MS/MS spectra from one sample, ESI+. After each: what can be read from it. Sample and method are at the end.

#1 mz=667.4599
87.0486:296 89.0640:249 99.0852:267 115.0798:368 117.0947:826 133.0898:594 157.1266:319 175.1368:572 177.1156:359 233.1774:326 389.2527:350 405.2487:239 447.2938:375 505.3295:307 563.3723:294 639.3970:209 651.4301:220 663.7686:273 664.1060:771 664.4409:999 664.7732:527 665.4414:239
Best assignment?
No annotation. Elutes at 8.6 min.

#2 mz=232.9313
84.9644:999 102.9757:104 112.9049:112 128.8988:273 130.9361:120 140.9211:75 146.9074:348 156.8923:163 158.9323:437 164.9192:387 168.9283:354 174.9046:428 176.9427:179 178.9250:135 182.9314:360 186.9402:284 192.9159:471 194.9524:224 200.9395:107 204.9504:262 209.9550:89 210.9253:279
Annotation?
Reads as inorganic or metal-containing ion. Elutes at 12.4 min.

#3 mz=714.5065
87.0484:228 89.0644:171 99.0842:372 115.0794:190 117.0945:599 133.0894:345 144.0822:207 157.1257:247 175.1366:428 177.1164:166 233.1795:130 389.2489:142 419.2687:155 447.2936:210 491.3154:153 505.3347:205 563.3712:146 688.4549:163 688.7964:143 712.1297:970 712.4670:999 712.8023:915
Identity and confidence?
No annotation. Elutes at 8.8 min.

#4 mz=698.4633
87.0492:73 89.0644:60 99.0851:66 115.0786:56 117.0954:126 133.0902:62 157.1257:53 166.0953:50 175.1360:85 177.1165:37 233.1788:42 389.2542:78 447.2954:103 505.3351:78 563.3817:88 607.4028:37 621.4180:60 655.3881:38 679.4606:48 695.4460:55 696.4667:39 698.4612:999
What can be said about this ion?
Mass differences fit C3H9NO2 to 607.4028. Elutes at 8.6 min.

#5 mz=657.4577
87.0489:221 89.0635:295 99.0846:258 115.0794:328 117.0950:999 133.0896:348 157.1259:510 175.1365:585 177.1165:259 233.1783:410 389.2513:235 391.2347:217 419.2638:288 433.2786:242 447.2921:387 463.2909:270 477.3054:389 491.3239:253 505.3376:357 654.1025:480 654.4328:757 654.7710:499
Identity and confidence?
Ion formula probably C34H66NaO10+. The call may need more than this one scan. Some main peaks are unassigned, so the spectrum may be mixed. Elutes at 8.9 min.

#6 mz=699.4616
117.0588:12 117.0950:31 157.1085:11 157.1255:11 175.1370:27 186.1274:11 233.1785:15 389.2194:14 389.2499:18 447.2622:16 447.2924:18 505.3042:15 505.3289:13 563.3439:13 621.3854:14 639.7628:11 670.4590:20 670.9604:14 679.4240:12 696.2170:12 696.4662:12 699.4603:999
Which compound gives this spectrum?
Not annotated. Elutes at 8.2 min.

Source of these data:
Organism: Mus musculus
Acquired on: impact
Sample: time: day 14 post-infection; latitude and longitude as deposited: 32.84 N, 117.26 W; method: LC-MS C18 positive ESI, maXis Impact; extract: 50% methanol; infection phase: post; treatment: Trypanosoma cruzi infection (CL+Luc); health: Chagas disease (infected); material: feces
